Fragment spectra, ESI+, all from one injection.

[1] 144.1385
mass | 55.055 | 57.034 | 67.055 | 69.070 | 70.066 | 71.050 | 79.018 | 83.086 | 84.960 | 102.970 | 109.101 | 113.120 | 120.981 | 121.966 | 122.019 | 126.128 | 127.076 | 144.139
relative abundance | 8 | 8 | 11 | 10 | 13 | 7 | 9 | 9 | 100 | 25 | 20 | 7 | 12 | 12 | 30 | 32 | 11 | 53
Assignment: Composition C8H18NO+; not identified further. Retention time: 1.4 min.

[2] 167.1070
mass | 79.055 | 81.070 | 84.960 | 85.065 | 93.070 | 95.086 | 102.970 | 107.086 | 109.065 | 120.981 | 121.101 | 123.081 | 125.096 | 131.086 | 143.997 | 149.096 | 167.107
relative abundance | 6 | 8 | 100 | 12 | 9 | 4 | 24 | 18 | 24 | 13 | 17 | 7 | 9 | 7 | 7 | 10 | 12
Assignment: Likely formula C10H14O2 ([M+H]+, ion C10H15O2+). Some main peaks are unassigned, so the spectrum may be mixed. Retention time: 1.5 min.

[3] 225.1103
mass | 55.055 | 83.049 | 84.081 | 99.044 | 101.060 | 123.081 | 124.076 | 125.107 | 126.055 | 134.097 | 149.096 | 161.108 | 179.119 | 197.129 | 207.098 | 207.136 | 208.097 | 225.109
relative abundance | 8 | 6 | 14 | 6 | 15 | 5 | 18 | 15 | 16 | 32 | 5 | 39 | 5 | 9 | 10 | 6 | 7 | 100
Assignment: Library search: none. No formula scored well. By mass alone: 134.097 C9H12N+, 84.081 C5H10N+, 55.055 C4H7+. Commonly read as 84.081 (lysine or pipecolate immonium), though other structures fit. Retention time: 1.5 min.

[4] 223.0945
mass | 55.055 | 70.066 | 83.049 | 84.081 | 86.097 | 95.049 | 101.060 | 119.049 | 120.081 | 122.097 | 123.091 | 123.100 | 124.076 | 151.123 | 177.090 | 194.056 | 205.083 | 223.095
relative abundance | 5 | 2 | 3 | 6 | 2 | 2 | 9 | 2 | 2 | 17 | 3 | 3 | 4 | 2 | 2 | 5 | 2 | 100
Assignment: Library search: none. No formula scored well. By mass alone: 120.081 C8H10N+, 86.097 C5H12N+, 84.081 C5H10N+, 70.066 C4H8N+, 55.055 C4H7+. Commonly read as 84.081 (lysine or pipecolate immonium), though other structures fit. Retention time: 1.5 min.

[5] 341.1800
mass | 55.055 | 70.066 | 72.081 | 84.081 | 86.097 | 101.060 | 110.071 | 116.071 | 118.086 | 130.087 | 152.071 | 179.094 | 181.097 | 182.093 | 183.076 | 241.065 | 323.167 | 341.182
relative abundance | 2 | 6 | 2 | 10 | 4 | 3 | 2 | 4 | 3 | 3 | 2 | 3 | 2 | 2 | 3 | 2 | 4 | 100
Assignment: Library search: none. No formula scored well. By mass alone: 118.086 C5H12NO2+, 116.071 C5H10NO2+, 86.097 C5H12N+, 84.081 C5H10N+, 72.081 C4H10N+, 70.066 C4H8N+, 55.055 C4H7+. Commonly read as 86.097 (leucine or isoleucine immonium), 84.081 (lysine or pipecolate immonium), 70.066 (proline immonium), though other structures fit. Retention time: 1.5 min.

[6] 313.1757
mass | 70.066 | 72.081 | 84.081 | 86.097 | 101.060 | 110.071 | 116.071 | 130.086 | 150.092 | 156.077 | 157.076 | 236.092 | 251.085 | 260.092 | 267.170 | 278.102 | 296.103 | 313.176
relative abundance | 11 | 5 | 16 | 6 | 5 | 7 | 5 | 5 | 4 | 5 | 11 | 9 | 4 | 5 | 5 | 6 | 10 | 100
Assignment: Tentative composition C15H25N2O5+. Another ion of the same compound would help confirm this. Estimated probability 0.60. Retention time: 1.5 min.
Peaks: 313.176 C15H25N2O5+ precursor; 267.170 C14H23N2O3+ loss of CH2O2; 236.092 C12H14NO4+ loss of C3H11NO; 157.076 C10H9N2+ loss of C5H16O5; 150.092 C9H12NO+ loss of C6H13NO4; 130.086 C6H12NO2+ loss of C9H13NO3; 116.071 C5H10NO2+ loss of C10H15NO3; 101.060 C5H9O2+; 86.097 C5H12N+; 84.081 C5H10N+; 72.081 C4H10N+; 70.066 C4H8N+

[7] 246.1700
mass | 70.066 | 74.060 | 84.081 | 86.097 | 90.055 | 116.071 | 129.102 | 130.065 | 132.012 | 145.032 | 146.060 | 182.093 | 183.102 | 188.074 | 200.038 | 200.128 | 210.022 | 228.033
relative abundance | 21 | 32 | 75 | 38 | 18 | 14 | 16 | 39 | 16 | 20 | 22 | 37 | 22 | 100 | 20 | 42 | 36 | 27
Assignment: Tentative composition C12H24NO4+. Estimated probability 0.53. Retention time: 1.5 min.
Peaks: 200.128 C10H18NO3+ loss of C2H6O; 183.102 C10H15O3+ loss of C2H9NO; 182.093 C10H14O3+•; 130.065 C9H8N+ loss of C3H16O4; 116.071 C5H10NO2+ loss of C7H14O2; 90.055 C3H8NO2+ loss of C9H16O2; 86.097 C5H12N+ loss of C7H12O4; 84.081 C5H10N+ loss of C7H14O4; 74.060 C3H8NO+ loss of C9H16O3; 70.066 C4H8N+ loss of C8H16O4

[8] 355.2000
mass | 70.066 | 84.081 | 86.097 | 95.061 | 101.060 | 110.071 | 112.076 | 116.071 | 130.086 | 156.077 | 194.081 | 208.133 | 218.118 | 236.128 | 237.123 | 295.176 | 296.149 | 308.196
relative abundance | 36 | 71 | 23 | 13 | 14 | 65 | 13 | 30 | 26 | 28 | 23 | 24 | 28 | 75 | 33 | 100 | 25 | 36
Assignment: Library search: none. No formula scored well. By mass alone: 116.071 C5H10NO2+, 95.061 C5H7N2+, 86.097 C5H12N+, 84.081 C5H10N+, 70.066 C4H8N+. Commonly read as 86.097 (leucine or isoleucine immonium), 84.081 (lysine or pipecolate immonium), 70.066 (proline immonium), though other structures fit. Retention time: 1.5 min.

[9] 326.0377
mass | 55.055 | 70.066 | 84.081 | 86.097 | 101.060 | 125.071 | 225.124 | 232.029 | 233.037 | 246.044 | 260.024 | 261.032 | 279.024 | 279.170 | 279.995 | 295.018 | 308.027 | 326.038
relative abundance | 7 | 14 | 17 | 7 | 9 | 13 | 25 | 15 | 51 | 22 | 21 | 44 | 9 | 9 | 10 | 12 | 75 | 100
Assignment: [M+H]+ of C11H11N5O3S2, probably Urothion, CSc1c(C(O)CO)sc2nc3nc(N)[nH]c(=O)c3nc12. Likely class: Pteridines and derivatives. Estimated probability 0.71. Retention time: 1.5 min.
Peaks: 326.038 C11H12N5O3S2+ precursor; 308.027 C11H10N5O2S2+ loss of H2O; 295.018 C10H9N5O2S2+•; 279.995 C9H6N5O2S2+ loss of C2H6O; 279.024 C10H9N5OS2+•; 261.032 C10H7N5O2S+•; 260.024 C10H6N5O2S+ loss of CH6OS; 246.044 C10H8N5OS+ loss of CH4O2S; 232.029 C9H6N5OS+ loss of C2H6O2S; 125.071 C6H9N2O+; 101.060 C5H9O2+; 70.066 C4H8N+; 55.055 C4H7+
Candidates for C11H11N5O3S2 [M+H]+, with the chance of each: 0.71 Urothion, CSc1c(C(O)CO)sc2nc3nc(N)[nH]c(=O)c3nc12; 0.29 something else

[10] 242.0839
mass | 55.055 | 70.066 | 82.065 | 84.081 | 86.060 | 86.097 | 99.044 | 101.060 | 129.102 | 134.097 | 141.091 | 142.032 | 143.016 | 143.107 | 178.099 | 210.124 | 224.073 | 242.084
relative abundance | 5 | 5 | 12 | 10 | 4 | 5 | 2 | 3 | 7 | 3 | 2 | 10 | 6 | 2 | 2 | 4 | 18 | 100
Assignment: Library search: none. Candidate ion formulas, none certain: C11H16NO3S+, score 0.77. If right, neutral C11H15NO3S, [M+H]+. If C11H16NO3S+: assigned ions: 224.073 C11H14NO2S+, 143.107 C8H15O2+, 143.016 C6H7O2S+, 142.032 C6H8NOS+, 141.091 C8H13O2+, 134.097 C9H12N+, 101.060 C5H9O2+, 99.044 C5H7O2+, 86.097 C5H12N+, 86.060 C4H8NO+, 84.081 C5H10N+, 82.065 C5H8N+, 70.066 C4H8N+, 55.055 C4H7+. Losses from the precursor: H2O to 224.073. Retention time: 1.5 min.

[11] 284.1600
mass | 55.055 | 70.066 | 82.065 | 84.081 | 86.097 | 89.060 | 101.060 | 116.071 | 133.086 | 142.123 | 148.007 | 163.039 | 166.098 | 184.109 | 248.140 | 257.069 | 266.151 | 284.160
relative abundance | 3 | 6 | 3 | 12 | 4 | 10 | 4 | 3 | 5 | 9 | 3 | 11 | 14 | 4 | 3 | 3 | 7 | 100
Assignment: Tentative composition C13H22N3O4+. This spectrum alone may not be enough to confirm it. Estimated probability 0.53. Retention time: 1.5 min.
Peaks: 284.160 C13H22N3O4+ precursor; 266.151 C13H20N3O3+ loss of H2O; 248.140 C13H18N3O2+ loss of 2 H2O; 184.109 C8H14N3O2+ loss of C5H8O2; 166.098 C8H12N3O+ loss of C5H10O3; 142.123 C8H16NO+ loss of C5H6N2O3; 116.071 C5H10NO2+ loss of C8H12N2O2; 101.060 C5H9O2+ loss of C8H13N3O2; 89.060 C4H9O2+ loss of C9H13N3O2; 86.097 C5H12N+ loss of C8H10N2O4; 84.081 C5H10N+; 82.065 C5H8N+; 70.066 C4H8N+; 55.055 C4H7+
Candidates for C13H21N3O4 [M+H]+, with the chance of each: 0.25 Pro-Ala-Pro, CC(NC(=O)C1CCCN1)C(=O)N1CCCC1C(=O)O; 0.75 something else

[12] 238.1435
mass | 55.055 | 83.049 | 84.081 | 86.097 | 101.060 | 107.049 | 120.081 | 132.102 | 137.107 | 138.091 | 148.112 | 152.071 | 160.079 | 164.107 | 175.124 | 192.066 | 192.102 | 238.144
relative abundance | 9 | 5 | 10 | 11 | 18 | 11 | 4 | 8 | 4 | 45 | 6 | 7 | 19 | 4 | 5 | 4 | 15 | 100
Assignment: Likely formula C13H19NO3 ([M+H]+, ion C13H20NO3+). Estimated probability 0.83. Retention time: 1.5 min.
Peaks: 238.144 C13H20NO3+ precursor; 192.102 C11H14NO2+ loss of C2H6O; 164.107 C10H14NO+ loss of C3H6O2; 152.071 C8H10NO2+ loss of C5H10O; 148.112 C10H14N+ loss of C3H6O3; 138.091 C8H12NO+ loss of C5H8O2; 132.102 C6H14NO2+ loss of C7H6O; 120.081 C8H10N+ loss of C5H10O3; 107.049 C7H7O+ loss of C6H13NO2; 101.060 C5H9O2+ loss of C8H11NO; 86.097 C5H12N+ loss of C8H8O3; 84.081 C5H10N+ loss of C8H10O3; 83.049 C5H7O+ loss of C8H13NO2; 55.055 C4H7+ loss of C9H13NO3

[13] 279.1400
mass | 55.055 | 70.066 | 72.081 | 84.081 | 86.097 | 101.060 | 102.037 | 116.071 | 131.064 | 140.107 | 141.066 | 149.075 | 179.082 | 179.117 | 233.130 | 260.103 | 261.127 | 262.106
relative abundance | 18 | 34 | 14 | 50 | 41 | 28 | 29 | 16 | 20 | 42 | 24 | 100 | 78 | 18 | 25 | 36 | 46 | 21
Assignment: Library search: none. No formula scored well. By mass alone: 72.081 C4H10N+, 70.066 C4H8N+, 55.055 C4H7+. Commonly read as 70.066 (proline immonium), though other structures fit. Retention time: 1.5 min.

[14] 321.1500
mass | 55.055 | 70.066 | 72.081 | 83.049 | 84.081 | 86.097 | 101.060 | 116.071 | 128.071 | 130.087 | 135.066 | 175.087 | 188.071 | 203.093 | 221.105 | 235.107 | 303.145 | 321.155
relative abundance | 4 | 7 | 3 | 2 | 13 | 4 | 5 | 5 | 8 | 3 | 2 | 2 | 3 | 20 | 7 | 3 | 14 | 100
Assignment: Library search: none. No formula scored well. By mass alone: 116.071 C5H10NO2+, 86.097 C5H12N+, 84.081 C5H10N+, 72.081 C4H10N+, 70.066 C4H8N+, 55.055 C4H7+. Commonly read as 86.097 (leucine or isoleucine immonium), 84.081 (lysine or pipecolate immonium), 70.066 (proline immonium), though other structures fit. Retention time: 1.5 min.

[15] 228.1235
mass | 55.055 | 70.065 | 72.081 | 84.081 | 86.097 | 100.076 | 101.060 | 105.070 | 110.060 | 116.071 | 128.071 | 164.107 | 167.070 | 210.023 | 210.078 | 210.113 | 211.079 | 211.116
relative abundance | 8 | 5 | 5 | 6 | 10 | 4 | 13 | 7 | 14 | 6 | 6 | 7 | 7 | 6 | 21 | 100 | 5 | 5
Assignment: Likely formula C11H17NO4 ([M+H]+, ion C11H18NO4+). This scan alone may not settle the call. Estimated probability 0.78. Retention time: 1.5 min.
Peaks: 210.113 C11H16NO3+ loss of H2O; 167.070 C9H11O3+ loss of C2H7NO; 164.107 C10H14NO+ loss of CH2O2 + H2O; 128.071 C6H10NO2+ loss of C5H8O2; 116.071 C5H10NO2+ loss of C6H8O2; 110.060 C6H8NO+ loss of C5H10O3; 105.070 C8H9+ loss of C3H9NO4; 101.060 C5H9O2+ loss of C6H9NO2; 100.076 C5H10NO+ loss of C6H8O3; 86.097 C5H12N+ loss of C6H6O4; 84.081 C5H10N+ loss of C6H8O4; 72.081 C4H10N+ loss of C7H8O4; 70.065 C4H8N+ loss of C7H10O4; 55.055 C4H7+ loss of C7H11NO4

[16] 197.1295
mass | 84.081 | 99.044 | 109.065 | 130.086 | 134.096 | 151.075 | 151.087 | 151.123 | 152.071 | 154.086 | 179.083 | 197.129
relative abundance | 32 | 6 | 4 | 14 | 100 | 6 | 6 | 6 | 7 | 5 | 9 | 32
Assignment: Tentatively alpha-Amino-1H-pyrrole-1-hexanoic acid, NC(CCCCn1cccc1)C(=O)O or a related isomer (C10H16N2O2, [M+H]+). Likely class: Carboxylic acids and derivatives. Estimated probability 0.51. Retention time: 1.5 min.
Peaks: 197.129 C10H17N2O2+ precursor; 154.086 C8H12NO2+ loss of C2H5N; 152.071 C8H10NO2+ loss of C2H7N; 151.123 C9H15N2+ loss of CH2O2; 151.087 C8H11N2O+ loss of C2H6O; 151.075 C9H11O2+ loss of CH6N2; 134.096 C9H12N+ loss of CH5NO2; 130.086 C6H12NO2+ loss of C4H5N; 109.065 C7H9O+ loss of C3H8N2O; 99.044 C5H7O2+ loss of C5H10N2; 84.081 C5H10N+ loss of C5H7NO2
Candidates for C10H16N2O2 [M+H]+, with the chance of each: 0.21 alpha-Amino-1H-pyrrole-1-hexanoic acid, NC(CCCCn1cccc1)C(=O)O; 0.03 Amyclenomycin, NC1C=CC(CCC(N)C(=O)O)C=C1; 0.76 something else

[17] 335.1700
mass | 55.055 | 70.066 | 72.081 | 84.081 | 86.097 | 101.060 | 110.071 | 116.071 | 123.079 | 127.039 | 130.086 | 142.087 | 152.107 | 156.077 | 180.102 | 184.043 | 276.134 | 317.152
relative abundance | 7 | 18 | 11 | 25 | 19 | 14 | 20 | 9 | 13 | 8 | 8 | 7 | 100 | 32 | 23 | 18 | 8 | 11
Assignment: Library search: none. Candidate ion formulas, none certain: C16H23N4O4+, score 0.25. By mass alone: 116.071 C5H10NO2+, 86.097 C5H12N+, 84.081 C5H10N+, 72.081 C4H10N+, 70.066 C4H8N+, 55.055 C4H7+. Commonly read as 86.097 (leucine or isoleucine immonium), 84.081 (lysine or pipecolate immonium), 70.066 (proline immonium), though other structures fit. Retention time: 1.6 min.

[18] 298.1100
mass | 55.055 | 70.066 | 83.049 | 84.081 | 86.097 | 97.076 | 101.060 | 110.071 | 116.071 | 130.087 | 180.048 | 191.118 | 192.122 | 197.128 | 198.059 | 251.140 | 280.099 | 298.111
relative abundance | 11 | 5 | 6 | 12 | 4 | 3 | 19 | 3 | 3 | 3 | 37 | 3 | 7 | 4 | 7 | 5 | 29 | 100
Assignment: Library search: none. Candidate ion formulas, none certain: C14H20NO4S+, score 0.35. Losses from the precursor: H2O to 280.099. By mass alone: 116.071 C5H10NO2+, 97.076 C5H9N2+, 86.097 C5H12N+, 84.081 C5H10N+, 70.066 C4H8N+, 55.055 C4H7+. Commonly read as 84.081 (lysine or pipecolate immonium), though other structures fit. Retention time: 1.6 min.

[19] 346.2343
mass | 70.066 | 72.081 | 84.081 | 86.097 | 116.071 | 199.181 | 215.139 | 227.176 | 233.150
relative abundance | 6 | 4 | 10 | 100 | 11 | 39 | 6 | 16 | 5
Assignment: Tentatively Leu-Leu-Thr, CC(C)CC(N)C(=O)NC(CC(C)C)C(=O)NC(C(=O)O)C(C)O or a related isomer (C16H31N3O5, [M+H]+). Likely class: Polypeptides. Estimated probability 0.50. Retention time: 1.6 min.
Peaks: 233.150 C10H21N2O4+ loss of C6H11NO; 227.176 C12H23N2O2+ loss of C4H9NO3; 215.139 C10H19N2O3+ loss of C6H13NO2; 199.181 C11H23N2O+ loss of C5H9NO4; 116.071 C5H10NO2+; 86.097 C5H12N+; 84.081 C5H10N+; 72.081 C4H10N+; 70.066 C4H8N+

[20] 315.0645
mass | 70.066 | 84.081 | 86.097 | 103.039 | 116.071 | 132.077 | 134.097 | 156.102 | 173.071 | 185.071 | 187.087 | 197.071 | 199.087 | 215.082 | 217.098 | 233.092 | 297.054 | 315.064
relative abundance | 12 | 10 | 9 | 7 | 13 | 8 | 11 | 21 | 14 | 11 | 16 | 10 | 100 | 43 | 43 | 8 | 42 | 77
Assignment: Tentative composition C12H15N2O6S+. Estimated probability 0.74. Retention time: 1.6 min.
Peaks: 315.064 C12H15N2O6S+ precursor; 297.054 C12H13N2O5S+ loss of H2O; 233.092 C12H13N2O3+ loss of H2O3S; 217.098 C12H13N2O2+ loss of H2O4S; 215.082 C12H11N2O2+ loss of H4O4S; 187.087 C11H11N2O+ loss of CH4O5S; 185.071 C11H9N2O+ loss of CH6O5S; 173.071 C10H9N2O+ loss of C2H6O5S; 134.097 C9H12N+ loss of C3H3NO6S; 116.071 C5H10NO2+ loss of C7H5NO4S; 103.039 C4H7O3+; 84.081 C5H10N+; 70.066 C4H8N+

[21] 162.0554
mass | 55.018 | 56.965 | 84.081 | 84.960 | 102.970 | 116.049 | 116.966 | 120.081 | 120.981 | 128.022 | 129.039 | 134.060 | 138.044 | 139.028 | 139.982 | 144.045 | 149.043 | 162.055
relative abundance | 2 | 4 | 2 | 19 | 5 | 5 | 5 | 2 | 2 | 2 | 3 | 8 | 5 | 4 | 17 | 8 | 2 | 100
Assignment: Tentative composition C9H8NO2+. Retention time: 1.6 min.

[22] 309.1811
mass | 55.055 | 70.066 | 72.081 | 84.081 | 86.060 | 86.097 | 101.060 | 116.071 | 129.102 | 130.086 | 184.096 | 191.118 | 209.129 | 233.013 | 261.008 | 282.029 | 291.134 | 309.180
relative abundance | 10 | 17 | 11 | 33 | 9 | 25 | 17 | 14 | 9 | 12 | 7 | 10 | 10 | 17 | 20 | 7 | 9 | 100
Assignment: Tentative composition C16H25N2O4+. This scan alone may not settle the call. Estimated probability 0.68. Retention time: 1.6 min.
Peaks: 309.180 C16H25N2O4+ precursor; 209.129 C11H17N2O2+ loss of C5H8O2; 191.118 C11H15N2O+ loss of C5H10O3; 184.096 C9H14NO3+ loss of C7H11NO; 130.086 C6H12NO2+ loss of C10H13NO2; 129.102 C6H13N2O+ loss of C10H12O3; 116.071 C5H10NO2+ loss of C11H15NO2; 101.060 C5H9O2+; 86.097 C5H12N+; 86.060 C4H8NO+; 84.081 C5H10N+; 72.081 C4H10N+; 70.066 C4H8N+; 55.055 C4H7+

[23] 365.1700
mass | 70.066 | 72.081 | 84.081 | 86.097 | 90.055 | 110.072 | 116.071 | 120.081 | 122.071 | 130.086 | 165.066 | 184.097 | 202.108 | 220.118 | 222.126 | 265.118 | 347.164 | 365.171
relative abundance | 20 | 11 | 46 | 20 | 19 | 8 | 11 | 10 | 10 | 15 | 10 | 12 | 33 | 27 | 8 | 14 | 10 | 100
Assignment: Likely formula C18H24N2O6 ([M+H]+, ion C18H25N2O6+). Estimated probability 0.79. Retention time: 1.6 min.
Peaks: 365.171 C18H25N2O6+ precursor; 265.118 C13H17N2O4+ loss of C5H8O2; 222.126 C13H18O3+•; 220.118 C9H18NO5+ loss of C9H7NO; 202.108 C9H16NO4+ loss of C9H9NO2; 184.097 C9H14NO3+ loss of C9H11NO3; 165.066 C8H9N2O2+; 130.086 C6H12NO2+; 120.081 C8H10N+; 116.071 C5H10NO2+; 90.055 C3H8NO2+; 86.097 C5H12N+; 84.081 C5H10N+; 72.081 C4H10N+; 70.066 C4H8N+

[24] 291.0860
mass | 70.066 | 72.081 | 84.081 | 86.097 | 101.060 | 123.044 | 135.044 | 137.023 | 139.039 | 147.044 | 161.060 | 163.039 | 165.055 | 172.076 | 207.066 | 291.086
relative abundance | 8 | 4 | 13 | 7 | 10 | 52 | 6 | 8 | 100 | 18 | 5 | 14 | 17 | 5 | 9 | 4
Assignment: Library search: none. No formula scored well. By mass alone: 86.097 C5H12N+, 84.081 C5H10N+, 70.066 C4H8N+. Retention time: 1.6 min.

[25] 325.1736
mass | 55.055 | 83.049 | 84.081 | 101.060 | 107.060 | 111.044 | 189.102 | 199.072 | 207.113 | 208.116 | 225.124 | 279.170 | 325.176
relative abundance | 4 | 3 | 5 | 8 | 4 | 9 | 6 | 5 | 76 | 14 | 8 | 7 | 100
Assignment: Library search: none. Candidate ion formulas, none certain: C16H25N2O5+, score 0.81; C14H26N2NaO5+, score 0.15. If right, neutral C16H24N2O5, [M+H]+. If C16H25N2O5+: fragments: 279.170 C15H23N2O3+, 225.124 C11H17N2O3+, 207.113 C11H15N2O2+, 199.072 C8H11N2O4+, 189.102 C11H13N2O+, 111.044 C6H7O2+, 107.060 C6H7N2+, 101.060 C5H9O2+, 84.081 C5H10N+, 83.049 C5H7O+, 55.055 C4H7+. Retention time: 1.6 min.

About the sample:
Mass spectrometer: Q Exactive
Method: C18 positive ESI, Q Exactive
Run type: blank
Data set: Amerindians UrbanizationGradient
Tags: feces, urine, skin, urban
Repository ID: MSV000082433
